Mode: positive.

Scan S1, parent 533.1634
peakList = [(121.0995, 1), (153.0193, 2), (159.0418, 2), (193.0929, 2), (195.0623, 1), (195.9557, 2), (196.0224, 2), (208.0624, 1), (215.0883, 1), (229.0457, 11, "C11H10NaO4+"), (244.0549, 1), (255.9586, 2), (256.9859, 2), (269.8484, 2), (282.1008, 1), (302.0233, 2), (317.0580, 1), (321.1299, 2), (323.2935, 1), (354.1268, 2), (355.1327, 3), (356.7193, 1), (357.0613, 2), (357.1301, 100, "C18H22NaO6+"), (358.1347, 23), (358.2237, 2), (385.0794, 2), (394.2807, 1), (444.1637, 2), (451.4868, 2), (473.0498, 2), (486.0059, 2), (507.5026, 1), (507.9907, 1), (520.5297, 1), (533.1616, 60, "C24H30NaO12+ precursor")]
Call: Best ion formula, uncertain: C24H30NaO12+. This scan alone may not settle the call. Elutes at 4.0 min.

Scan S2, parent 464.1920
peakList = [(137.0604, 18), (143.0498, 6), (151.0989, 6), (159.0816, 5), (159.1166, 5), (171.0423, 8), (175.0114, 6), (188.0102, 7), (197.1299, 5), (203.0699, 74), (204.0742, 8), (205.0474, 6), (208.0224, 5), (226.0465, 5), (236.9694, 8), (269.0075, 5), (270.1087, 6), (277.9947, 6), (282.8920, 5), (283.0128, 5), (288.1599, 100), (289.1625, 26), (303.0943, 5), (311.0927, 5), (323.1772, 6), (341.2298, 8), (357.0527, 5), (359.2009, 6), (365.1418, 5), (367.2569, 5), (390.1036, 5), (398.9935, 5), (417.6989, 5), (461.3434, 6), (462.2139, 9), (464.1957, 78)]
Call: Mass differences fit C6H8O6 to 288.1599. Small ions: 159.1166 C12H15+. No confident formula. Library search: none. Elutes at 3.6 min.

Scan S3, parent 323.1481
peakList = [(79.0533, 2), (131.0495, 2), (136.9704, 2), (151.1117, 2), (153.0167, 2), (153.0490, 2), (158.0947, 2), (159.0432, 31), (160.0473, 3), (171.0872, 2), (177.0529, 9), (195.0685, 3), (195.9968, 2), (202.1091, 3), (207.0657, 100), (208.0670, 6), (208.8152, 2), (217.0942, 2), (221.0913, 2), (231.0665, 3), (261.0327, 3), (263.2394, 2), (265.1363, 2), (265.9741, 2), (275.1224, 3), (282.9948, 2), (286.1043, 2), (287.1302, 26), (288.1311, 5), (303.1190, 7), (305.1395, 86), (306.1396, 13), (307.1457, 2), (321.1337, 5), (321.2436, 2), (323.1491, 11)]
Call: Likely formula C17H22O6 ([M+H]+, ion C17H23O6+). Elutes at 3.6 min.

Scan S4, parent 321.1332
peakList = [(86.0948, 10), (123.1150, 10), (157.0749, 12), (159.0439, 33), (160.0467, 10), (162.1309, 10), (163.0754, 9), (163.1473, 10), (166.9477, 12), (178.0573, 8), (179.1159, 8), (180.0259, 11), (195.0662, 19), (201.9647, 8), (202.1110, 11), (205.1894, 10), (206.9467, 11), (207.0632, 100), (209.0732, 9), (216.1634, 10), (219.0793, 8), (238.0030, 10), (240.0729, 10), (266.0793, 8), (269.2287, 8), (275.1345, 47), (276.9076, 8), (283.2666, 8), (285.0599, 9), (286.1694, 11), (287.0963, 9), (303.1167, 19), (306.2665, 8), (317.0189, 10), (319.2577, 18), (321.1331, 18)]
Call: The ion is C17H21O6+. Elutes at 4.0 min.

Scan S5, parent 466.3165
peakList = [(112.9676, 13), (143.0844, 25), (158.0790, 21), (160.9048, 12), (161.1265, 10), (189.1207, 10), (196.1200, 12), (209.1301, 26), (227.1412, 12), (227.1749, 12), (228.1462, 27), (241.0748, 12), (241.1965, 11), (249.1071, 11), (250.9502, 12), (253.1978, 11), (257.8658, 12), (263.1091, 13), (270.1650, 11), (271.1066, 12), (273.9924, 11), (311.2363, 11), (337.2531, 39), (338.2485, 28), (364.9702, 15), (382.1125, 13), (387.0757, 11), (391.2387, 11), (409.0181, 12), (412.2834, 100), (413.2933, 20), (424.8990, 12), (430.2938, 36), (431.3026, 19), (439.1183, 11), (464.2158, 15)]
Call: Tentatively glycocholic acid, CC(CCC(=O)NCC(=O)O)C1CCC2C3C(O)CC4CC(O)CCC4(C)C3CC(O)C12C or a related isomer (C26H43NO6, [M+H]+). Much of the strong signal is not assigned to this ion. Elutes at 3.9 min.

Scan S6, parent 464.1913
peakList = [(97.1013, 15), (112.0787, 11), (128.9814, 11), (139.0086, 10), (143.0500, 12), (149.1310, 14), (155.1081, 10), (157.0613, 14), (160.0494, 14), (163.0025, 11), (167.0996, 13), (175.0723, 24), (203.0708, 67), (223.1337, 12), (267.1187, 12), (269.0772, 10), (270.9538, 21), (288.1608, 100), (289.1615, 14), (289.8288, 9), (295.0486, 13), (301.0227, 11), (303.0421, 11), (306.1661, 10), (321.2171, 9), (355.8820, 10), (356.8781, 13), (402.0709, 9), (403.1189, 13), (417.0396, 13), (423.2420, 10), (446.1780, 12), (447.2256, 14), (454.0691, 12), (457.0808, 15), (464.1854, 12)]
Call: Best ion formula, uncertain: C23H30NO9+. This scan alone may not settle the call. Elutes at 3.8 min.

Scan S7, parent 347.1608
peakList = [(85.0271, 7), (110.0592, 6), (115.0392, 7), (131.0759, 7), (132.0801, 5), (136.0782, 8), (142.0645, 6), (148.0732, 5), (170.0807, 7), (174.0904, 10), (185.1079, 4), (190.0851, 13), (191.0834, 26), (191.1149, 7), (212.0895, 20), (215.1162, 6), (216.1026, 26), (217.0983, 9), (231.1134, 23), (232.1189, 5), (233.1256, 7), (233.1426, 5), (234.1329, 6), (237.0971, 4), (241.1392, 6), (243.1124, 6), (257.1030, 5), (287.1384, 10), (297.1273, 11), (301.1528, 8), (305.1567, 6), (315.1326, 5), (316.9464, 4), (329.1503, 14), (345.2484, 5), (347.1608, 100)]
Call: Mass differences fit H2O to 329.1503, CH4O to 315.1326, C2H4O2 to 287.1384, C6H10O5 to 185.1079. Small ions: 170.0807 C8H12NO3+, 142.0645 C10H8N+, 132.0801 C9H10N+, 110.0592 C6H8NO+. No confident formula. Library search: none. Elutes at 3.9 min.

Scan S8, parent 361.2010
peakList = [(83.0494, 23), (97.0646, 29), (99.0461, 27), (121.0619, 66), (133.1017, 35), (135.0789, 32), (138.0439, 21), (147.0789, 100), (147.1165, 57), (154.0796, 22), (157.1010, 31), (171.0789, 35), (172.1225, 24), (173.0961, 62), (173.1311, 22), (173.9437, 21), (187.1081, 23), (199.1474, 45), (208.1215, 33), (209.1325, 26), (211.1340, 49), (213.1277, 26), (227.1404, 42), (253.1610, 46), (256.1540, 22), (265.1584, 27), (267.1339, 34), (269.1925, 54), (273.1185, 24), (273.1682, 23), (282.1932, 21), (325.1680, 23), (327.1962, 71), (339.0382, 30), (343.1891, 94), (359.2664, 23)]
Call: The ion is C21H29O5+. Elutes at 3.7 min.

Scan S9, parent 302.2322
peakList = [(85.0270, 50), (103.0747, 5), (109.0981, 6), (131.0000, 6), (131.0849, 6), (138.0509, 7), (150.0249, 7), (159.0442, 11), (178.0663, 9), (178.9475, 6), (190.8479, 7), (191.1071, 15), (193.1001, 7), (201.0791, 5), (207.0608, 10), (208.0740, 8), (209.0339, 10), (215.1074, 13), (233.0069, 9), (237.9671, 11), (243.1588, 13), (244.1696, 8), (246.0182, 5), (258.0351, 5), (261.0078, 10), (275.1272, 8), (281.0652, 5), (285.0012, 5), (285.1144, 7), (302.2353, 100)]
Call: Mass differences fit C3H9N to 243.1588. Small ions: 103.0747 C5H11O2+. No confident formula. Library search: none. Elutes at 4.0 min.

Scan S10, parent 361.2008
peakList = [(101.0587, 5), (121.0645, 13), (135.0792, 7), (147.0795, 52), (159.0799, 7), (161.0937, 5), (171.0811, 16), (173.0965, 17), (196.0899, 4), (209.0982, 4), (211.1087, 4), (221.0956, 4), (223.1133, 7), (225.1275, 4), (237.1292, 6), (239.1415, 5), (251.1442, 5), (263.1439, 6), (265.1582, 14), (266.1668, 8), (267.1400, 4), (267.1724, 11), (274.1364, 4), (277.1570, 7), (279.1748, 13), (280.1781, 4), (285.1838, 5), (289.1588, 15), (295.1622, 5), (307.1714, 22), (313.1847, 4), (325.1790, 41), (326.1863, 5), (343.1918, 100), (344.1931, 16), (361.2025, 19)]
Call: The ion is C21H29O5+. This scan alone may not settle the call. Elutes at 3.7 min.

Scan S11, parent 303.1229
peakList = [(81.0295, 7), (83.0862, 7, "C6H11+"), (85.0321, 16), (119.0843, 10, "C9H11+"), (139.0040, 8), (159.0033, 8), (159.0404, 12), (177.0870, 8), (179.0686, 7, "C10H11O3+"), (180.9443, 3), (195.0425, 5), (195.0638, 11, "C10H11O4+"), (197.0481, 8), (200.1043, 8), (207.0405, 5), (207.0652, 100, "C11H11O4+ (C6H8O lost)"), (208.0702, 7), (217.0216, 9), (217.0510, 9), (218.9591, 10), (235.1104, 7), (236.9590, 8), (243.1336, 7), (245.0733, 6), (261.0466, 5), (265.1831, 7), (267.1092, 8), (275.1194, 13), (276.1297, 4), (278.0244, 9), (281.0110, 8), (282.2383, 6), (283.1252, 7), (285.1051, 9), (287.0802, 5), (299.0625, 5)]
Call: Best ion formula, uncertain: C17H19O5+. Elutes at 3.9 min.
Possible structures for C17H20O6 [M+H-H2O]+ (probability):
- 0.30 mycophenolic acid, COc1c(C)c2c(c(O)c1CC=C(C)CCC(=O)O)C(=O)OC2
- 0.06 COc1c(CC=C(C)CCC(=O)O)c(O)c(C)c2c1C(=O)OC2
- 0.04 COc1c(C)c2c(c(O)c1CC=CCCCC(=O)O)C(=O)OC2
- 0.60 none of these

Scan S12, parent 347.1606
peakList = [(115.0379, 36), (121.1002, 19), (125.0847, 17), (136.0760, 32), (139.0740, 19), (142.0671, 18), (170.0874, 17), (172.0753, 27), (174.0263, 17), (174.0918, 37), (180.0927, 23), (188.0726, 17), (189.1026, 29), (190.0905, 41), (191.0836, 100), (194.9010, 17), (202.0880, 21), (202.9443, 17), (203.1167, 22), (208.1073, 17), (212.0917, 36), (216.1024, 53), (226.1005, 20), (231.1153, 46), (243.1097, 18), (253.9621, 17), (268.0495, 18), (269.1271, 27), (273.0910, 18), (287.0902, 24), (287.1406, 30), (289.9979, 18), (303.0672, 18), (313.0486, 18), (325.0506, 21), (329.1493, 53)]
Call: Mass differences fit H2O to 329.1493. Small ions: 121.1002 C9H13+, 115.0379 C5H7O3+. No confident formula. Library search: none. Elutes at 3.9 min.

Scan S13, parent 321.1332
peakList = [(84.9592, 5), (131.0451, 2), (134.0670, 5), (147.0501, 5), (153.0374, 5), (159.0439, 31, "C10H7O2+"), (160.0443, 5), (160.1814, 3), (168.9777, 3), (177.0548, 10, "C10H9O3+"), (179.0662, 3), (194.9372, 4), (207.0639, 100, "C11H11O4+"), (207.0937, 5), (207.8321, 5), (208.0690, 11), (209.0675, 4), (212.1110, 4), (223.0916, 5), (241.0958, 3), (245.1911, 3), (261.1129, 4), (263.1258, 4), (263.1645, 3), (275.1259, 20, "C16H19O4+ (CH2O2 lost)"), (281.0334, 3), (281.1392, 3), (282.0006, 4), (285.0751, 5), (285.1183, 10), (301.0349, 3), (303.1247, 47), (304.1266, 7), (315.1004, 3), (319.1530, 4), (321.1312, 49, "C17H21O6+ precursor")]
Call: Likely mycophenolic acid, COc1c(C)c2c(c(O)c1CC=C(C)CCC(=O)O)C(=O)OC2 or a close isomer (C17H20O6, [M+H]+). This scan alone may not settle the call. Elutes at 3.9 min.
Possible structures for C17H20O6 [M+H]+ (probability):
- 0.32 mycophenolic acid, COc1c(C)c2c(c(O)c1CC=C(C)CCC(=O)O)C(=O)OC2
- 0.08 COc1c(C)c2c(c(O)c1CCC1(C)CCC(=O)O1)C(=O)OC2
- 0.08 COc1c(C)c2c(c(O)c1CC=CCC(C)C(=O)O)C(=O)OC2
- 0.07 COc1c(C)c2c(c(O)c1CCC(C)=CCC(=O)O)C(=O)OC2
- 0.06 COc1c(C)c2c(c(O)c1CC=CCCCC(=O)O)C(=O)OC2
- 0.39 none of these

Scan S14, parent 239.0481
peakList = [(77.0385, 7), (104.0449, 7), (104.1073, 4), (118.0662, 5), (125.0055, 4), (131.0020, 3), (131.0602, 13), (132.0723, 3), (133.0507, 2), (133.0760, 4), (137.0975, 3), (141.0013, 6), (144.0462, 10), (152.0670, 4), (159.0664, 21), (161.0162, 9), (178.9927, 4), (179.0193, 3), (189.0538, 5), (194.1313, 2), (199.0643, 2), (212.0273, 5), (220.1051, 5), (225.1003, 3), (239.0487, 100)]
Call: Small ions: 133.0760 C8H9N2+, 131.0602 C8H7N2+, 77.0385 C6H5+. No confident formula. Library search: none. Elutes at 3.6 min.

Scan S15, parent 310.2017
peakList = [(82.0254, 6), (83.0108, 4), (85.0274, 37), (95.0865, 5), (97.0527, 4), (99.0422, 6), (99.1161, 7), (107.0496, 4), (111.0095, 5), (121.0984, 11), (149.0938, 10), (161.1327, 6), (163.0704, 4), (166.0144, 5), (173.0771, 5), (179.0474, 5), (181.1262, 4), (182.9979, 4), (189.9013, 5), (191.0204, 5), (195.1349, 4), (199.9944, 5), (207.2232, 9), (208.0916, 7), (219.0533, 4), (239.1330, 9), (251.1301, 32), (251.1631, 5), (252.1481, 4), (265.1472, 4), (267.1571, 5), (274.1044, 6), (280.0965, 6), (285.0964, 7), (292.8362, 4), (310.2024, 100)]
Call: Small ions: 99.1161 C7H15+, 85.0274 C4H5O2+. No confident formula. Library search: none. Elutes at 3.6 min.

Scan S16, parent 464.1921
peakList = [(109.1030, 3), (125.0980, 5), (137.0580, 19), (138.0590, 4), (143.0492, 7, "C10H7O+"), (144.0503, 4), (161.0595, 5, "C10H9O2+"), (171.0482, 9, "C4H11O7+"), (172.0467, 4), (177.0544, 3), (182.1050, 4), (199.1447, 4), (201.1659, 3), (203.0699, 17, "C12H11O3+"), (204.0728, 8), (206.8799, 4), (218.8937, 3), (235.1456, 3), (239.1765, 3), (251.1799, 4), (253.1944, 14, "C19H25+"), (255.2121, 6), (271.2029, 7), (288.1574, 100, "C17H22NO3+"), (289.1623, 23), (312.0274, 4), (313.1530, 4), (328.9876, 4), (338.9417, 4), (341.0536, 4), (390.0742, 4), (412.2866, 12), (430.2882, 10), (444.1744, 5), (447.2430, 10), (448.2477, 8)]
Call: Best ion formula, uncertain: C23H30NO9+. This scan alone may not settle the call. Elutes at 3.7 min.

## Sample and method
Sample origin: Homo sapiens
Acquired on: maXis 4G
Study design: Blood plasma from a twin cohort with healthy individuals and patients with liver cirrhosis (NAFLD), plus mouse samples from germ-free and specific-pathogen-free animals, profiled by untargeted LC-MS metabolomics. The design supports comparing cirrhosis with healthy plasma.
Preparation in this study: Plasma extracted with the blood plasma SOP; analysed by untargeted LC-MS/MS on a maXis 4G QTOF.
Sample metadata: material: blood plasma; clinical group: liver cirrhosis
Title: Nobel twin study blood plasma
